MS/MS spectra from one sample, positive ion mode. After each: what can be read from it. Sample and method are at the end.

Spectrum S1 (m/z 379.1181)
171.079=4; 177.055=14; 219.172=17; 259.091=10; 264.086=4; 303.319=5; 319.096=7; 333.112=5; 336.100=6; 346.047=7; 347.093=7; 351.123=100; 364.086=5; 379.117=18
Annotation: Ion formula probably C22H19O6+. RT = 614 s.
Fragment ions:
177.055 = C10H9O3+
333.112 = C21H17O4+ (CH2O2 lost)
351.123 = C21H19O5+ (CO lost)
379.117 = C22H19O6+ (precursor)

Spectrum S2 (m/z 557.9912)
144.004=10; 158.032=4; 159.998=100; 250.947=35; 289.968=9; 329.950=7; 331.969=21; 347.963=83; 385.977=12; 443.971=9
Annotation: Reads as inorganic or metal-containing ion. RT = 608 s

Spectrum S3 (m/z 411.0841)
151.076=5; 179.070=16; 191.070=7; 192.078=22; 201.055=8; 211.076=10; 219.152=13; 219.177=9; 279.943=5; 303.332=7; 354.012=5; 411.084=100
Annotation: Ion formula C23H16NaO6+; adduct and structure open. This ion alone may not settle the call. RT = 607 s

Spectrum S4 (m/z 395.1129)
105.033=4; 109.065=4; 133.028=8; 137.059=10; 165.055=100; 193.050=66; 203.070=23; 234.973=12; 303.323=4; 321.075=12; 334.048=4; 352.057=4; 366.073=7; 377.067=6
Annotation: Ion formula probably C22H19O7+. RT = 615 s.
Fragment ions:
133.028 = C8H5O2+
137.059 = C8H9O2+
165.055 = C9H9O3+
193.050 = C10H9O4+
203.070 = C12H11O3+

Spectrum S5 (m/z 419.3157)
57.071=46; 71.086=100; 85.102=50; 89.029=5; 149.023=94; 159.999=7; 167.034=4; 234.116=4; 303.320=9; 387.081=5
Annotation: C26H43O4+; most likely C26H42O4 as [M+H]+. No structure assigned. Class: Benzene and substituted derivatives. RT = 623 s.
Structure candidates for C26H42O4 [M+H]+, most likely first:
Diisononyl phthalate, CC(C)CCCCCCOC(=O)c1ccccc1C(=O)OCCCCCCC(C)C (0.30)
Bis(3,5,5-trimethylhexyl) phthalate, CC(CCOC(=O)c1ccccc1C(=O)OCCC(C)CC(C)(C)C)CC(C)(C)C (0.05)
bis(2,4-dimethylheptyl) benzene-1,2-dicarboxylate, CCCC(C)CC(C)COC(=O)c1ccccc1C(=O)OCC(C)CC(C)CCC (0.03)
not listed (0.62)
Fragment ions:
57.071 = C4H9+
71.086 = C5H11+
85.102 = C6H13+
149.023 = C8H5O3+
167.034 = C8H7O4+

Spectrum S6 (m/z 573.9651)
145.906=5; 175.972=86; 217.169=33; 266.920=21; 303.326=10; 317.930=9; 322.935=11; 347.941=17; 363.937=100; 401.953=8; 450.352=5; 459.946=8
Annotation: Reads as inorganic or metal-containing ion. RT = 619 s

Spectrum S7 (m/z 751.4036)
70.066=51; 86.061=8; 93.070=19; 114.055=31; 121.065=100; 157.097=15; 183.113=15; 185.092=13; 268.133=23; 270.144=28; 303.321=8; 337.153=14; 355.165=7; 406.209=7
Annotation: By mass alone: 157.097 C7H13N2O2+, 121.065 C8H9O+, 114.055 C5H8NO2+, 93.070 C7H9+, 86.061 C4H8NO+. No confident formula. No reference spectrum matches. RT = 611 s

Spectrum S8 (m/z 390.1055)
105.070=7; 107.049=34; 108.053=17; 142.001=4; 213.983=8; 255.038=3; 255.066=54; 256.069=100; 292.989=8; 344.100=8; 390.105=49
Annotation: By mass alone: 107.049 C7H7O+, 105.070 C8H9+. No confident formula. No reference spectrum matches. RT = 612 s

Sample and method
Mass spectrometer: Q Exactive HF
Preparation in this study: Mixture of known natural product standards analysed on a Q Exactive HF with DDA MS/MS or all-ion fragmentation.
Study design: A mixture of known natural products was analysed to compare data-dependent MS/MS acquisition with all-ion fragmentation on the same instrument. The runs differ only in acquisition mode.
Method: data dependent acquisition MS/MS (DDA), Q Exactive HF
Material: mixture of known natural products
Run type: standard
Data set: DDA MS/MS and AIF of a mixture of known Natural Products.
